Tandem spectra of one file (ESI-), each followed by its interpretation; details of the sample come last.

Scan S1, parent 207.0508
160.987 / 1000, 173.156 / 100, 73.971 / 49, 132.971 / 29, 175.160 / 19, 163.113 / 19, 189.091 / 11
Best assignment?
Composition C7H11O7-; not identified further. This scan alone may not settle the call. Much of the strong signal is not assigned to this ion. tR 7.8 min. CE 35.

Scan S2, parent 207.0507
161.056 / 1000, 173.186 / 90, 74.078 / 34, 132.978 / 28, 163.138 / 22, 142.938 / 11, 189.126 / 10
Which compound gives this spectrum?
Composition C7H11O7-; not identified further. This scan alone may not settle the call. Much of the strong signal is not assigned to this ion. tR 7.9 min. CE 35.

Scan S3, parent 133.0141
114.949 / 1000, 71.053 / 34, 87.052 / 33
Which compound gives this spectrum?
Best ion formula, uncertain: C4H5O5-. This scan alone may not settle the call. Much of the strong signal is not assigned to this ion. tR 7.8 min. CE 35.

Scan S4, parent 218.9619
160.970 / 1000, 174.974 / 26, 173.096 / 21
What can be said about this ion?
Likely inorganic or metal-containing ion. This scan alone may not settle the call. tR 8.0 min. CE 35.

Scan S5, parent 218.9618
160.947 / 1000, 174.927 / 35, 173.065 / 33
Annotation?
Best ion formula, uncertain: C8H5Cl2O3-. This scan alone may not settle the call. Much of the strong signal is not assigned to this ion. tR 8.1 min. CE 35.

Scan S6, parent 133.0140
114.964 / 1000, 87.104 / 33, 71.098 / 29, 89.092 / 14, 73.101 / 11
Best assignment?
Composition C4H5O5-; not identified further. This scan alone may not settle the call. Much of the strong signal is not assigned to this ion. tR 8.0 min. CE 35.

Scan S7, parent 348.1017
207.036 / 1000, 304.042 / 833 "C13H10N3O4S-"
Annotation?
Tentatively Ampicillin, CC1(C)SC2C(NC(=O)C(N)c3ccccc3)C(=O)N2C1C(=O)O or a related isomer (C16H19N3O4S, [M-H]-). This scan alone may not settle the call. tR 8.1 min. CE 35.
Ranked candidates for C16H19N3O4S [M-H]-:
Ampicillin, CC1(C)SC2C(NC(=O)C(N)c3ccccc3)C(=O)N2C1C(=O)O 0.56
CC1(C)SC2CN(NC(=O)Cc3ccccc3)C(=O)N2C1C(=O)O 0.06
Penicillin T, CC1(C)SC2C(NC(=O)Cc3ccc(N)cc3)C(=O)N2C1C(=O)O 0.06
cephradine, CC1=C(C(=O)O)N2C(=O)C(NC(=O)C(N)C3=CCC=CC3)C2SC1 0.04
none of these 0.28

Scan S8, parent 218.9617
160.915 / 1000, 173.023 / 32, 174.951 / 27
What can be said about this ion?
Composition C8H5Cl2O3-; not identified further. This scan alone may not settle the call. Much of the strong signal is not assigned to this ion. tR 8.0 min. CE 35.

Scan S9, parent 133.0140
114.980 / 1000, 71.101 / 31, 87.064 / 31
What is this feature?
Best ion formula, uncertain: C4H5O5-. Much of the strong signal is not assigned to this ion. tR 7.7 min. CE 35.

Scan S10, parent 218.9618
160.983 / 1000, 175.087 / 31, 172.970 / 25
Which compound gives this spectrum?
Best ion formula, uncertain: C8H5Cl2O3-. This scan alone may not settle the call. Much of the strong signal is not assigned to this ion. tR 7.9 min. CE 35.

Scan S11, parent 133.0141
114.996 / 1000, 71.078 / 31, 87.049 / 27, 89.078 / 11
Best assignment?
Likely inorganic or metal-containing ion. This scan alone may not settle the call. tR 7.9 min. CE 35.

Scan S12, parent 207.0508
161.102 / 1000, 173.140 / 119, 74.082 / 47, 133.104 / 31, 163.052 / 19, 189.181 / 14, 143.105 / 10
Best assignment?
Composition C7H11O7-; not identified further. This scan alone may not settle the call. Much of the strong signal is not assigned to this ion. tR 8.0 min. CE 35.

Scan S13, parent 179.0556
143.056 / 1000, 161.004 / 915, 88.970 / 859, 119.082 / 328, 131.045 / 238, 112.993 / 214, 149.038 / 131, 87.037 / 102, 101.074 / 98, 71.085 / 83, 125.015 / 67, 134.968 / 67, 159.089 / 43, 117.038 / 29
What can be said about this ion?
Composition C6H11O6-; not identified further. Another ion of the same compound would help confirm this. Much of the strong signal is not assigned to this ion. tR 8.5 min. CE 35.

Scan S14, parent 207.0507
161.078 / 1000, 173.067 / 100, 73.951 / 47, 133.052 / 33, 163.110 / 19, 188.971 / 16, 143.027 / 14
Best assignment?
Composition C7H11O7-; not identified further. This scan alone may not settle the call. Much of the strong signal is not assigned to this ion. tR 7.9 min. CE 35.

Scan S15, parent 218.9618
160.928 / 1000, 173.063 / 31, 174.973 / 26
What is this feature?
Composition C8H5Cl2O3-; not identified further. This scan alone may not settle the call. Much of the strong signal is not assigned to this ion. tR 8.0 min. CE 35.

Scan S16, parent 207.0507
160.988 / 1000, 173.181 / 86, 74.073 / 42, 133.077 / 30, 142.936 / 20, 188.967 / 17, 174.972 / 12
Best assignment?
Composition C7H11O7-; not identified further. This scan alone may not settle the call. Much of the strong signal is not assigned to this ion. tR 7.9 min. CE 35.

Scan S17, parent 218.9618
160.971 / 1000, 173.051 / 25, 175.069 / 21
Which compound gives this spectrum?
Best ion formula, uncertain: C8H5Cl2O3-. This scan alone may not settle the call. Much of the strong signal is not assigned to this ion. tR 7.9 min. CE 35.

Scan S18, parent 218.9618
160.958 / 1000 "C6H3Cl2O-", 174.977 / 23, 173.012 / 20
What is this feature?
Tentatively 2,4-Dichlorophenoxyacetic acid, O=C(O)COc1ccc(Cl)cc1Cl or a related isomer (C8H6Cl2O3, [M-H]-). Class: Benzene and substituted derivatives. This scan alone may not settle the call. tR 8.0 min. CE 35.
Ranked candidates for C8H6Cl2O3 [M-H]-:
2,4-Dichlorophenoxyacetic acid, O=C(O)COc1ccc(Cl)cc1Cl 0.43
3,4-dichlorophenoxyacetic acid, O=C(O)COc1ccc(Cl)c(Cl)c1 0.03
none of these 0.54

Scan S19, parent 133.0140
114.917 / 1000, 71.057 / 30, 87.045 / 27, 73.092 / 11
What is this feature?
Composition C4H5O5-; not identified further. This scan alone may not settle the call. Much of the strong signal is not assigned to this ion. tR 7.7 min. CE 35.

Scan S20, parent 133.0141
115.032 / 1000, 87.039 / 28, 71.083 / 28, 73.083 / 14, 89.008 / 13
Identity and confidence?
Composition C4H5O5-; not identified further. This scan alone may not settle the call. Much of the strong signal is not assigned to this ion. tR 8.1 min. CE 35.

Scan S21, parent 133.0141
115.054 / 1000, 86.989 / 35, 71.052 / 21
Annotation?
Best ion formula, uncertain: C4H5O5-. This scan alone may not settle the call. Much of the strong signal is not assigned to this ion. tR 8.2 min. CE 35.

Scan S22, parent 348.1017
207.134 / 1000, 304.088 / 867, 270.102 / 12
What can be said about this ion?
Best ion formula, uncertain: C16H18N3O4S-. This scan alone may not settle the call. Much of the strong signal is not assigned to this ion. tR 8.4 min. CE 35.

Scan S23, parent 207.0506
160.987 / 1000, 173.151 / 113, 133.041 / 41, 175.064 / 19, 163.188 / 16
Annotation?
Composition C7H11O7-; not identified further. This scan alone may not settle the call. Much of the strong signal is not assigned to this ion. tR 7.7 min. CE 35.

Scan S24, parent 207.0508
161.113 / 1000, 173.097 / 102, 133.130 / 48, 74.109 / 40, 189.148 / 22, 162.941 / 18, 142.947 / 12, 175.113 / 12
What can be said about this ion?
Composition C7H11O7-; not identified further. This scan alone may not settle the call. Much of the strong signal is not assigned to this ion. tR 8.0 min. CE 35.

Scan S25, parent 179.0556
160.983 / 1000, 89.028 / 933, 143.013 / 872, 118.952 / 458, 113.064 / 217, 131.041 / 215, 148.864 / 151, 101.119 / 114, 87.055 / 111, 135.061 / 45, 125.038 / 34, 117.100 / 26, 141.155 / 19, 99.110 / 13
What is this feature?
Composition C6H11O6-; not identified further. Another ion of the same compound would help confirm this. Much of the strong signal is not assigned to this ion. tR 8.4 min. CE 35.

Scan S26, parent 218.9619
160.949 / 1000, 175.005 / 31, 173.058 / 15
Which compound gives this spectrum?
Best ion formula, uncertain: C8H5Cl2O3-. This scan alone may not settle the call. Much of the strong signal is not assigned to this ion. tR 7.8 min. CE 35.

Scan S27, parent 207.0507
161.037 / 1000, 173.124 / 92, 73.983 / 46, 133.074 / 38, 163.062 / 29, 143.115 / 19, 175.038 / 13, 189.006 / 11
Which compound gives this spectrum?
Composition C7H11O7-; not identified further. This scan alone may not settle the call. Much of the strong signal is not assigned to this ion. tR 7.8 min. CE 35.

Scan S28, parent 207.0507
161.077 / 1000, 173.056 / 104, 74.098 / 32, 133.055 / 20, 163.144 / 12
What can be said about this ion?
Composition C7H11O7-; not identified further. This scan alone may not settle the call. Much of the strong signal is not assigned to this ion. tR 7.8 min. CE 35.

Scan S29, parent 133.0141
115.004 / 1000 "C4H3O4-", 87.065 / 28, 89.102 / 10
Best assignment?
Likely formula C4H6O5 ([M-H]-, ion C4H5O5-). tR 8.1 min. CE 35.
Ranked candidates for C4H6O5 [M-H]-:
Malic acid, O=C(O)CC(O)C(=O)O 0.32
2,4,4-trihydroxybut-3-enoic acid, O=C(O)C(O)C=C(O)O 0.06
none of these 0.62

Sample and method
Listed for the study as a whole: Jatropha curcas, blank sample
Acquired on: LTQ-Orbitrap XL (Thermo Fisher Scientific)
Run details: dev stage: stage 3; isolate: KDRI2022_SE15_JC0003; organism: Jatropha curcas; tissue: fruit
Data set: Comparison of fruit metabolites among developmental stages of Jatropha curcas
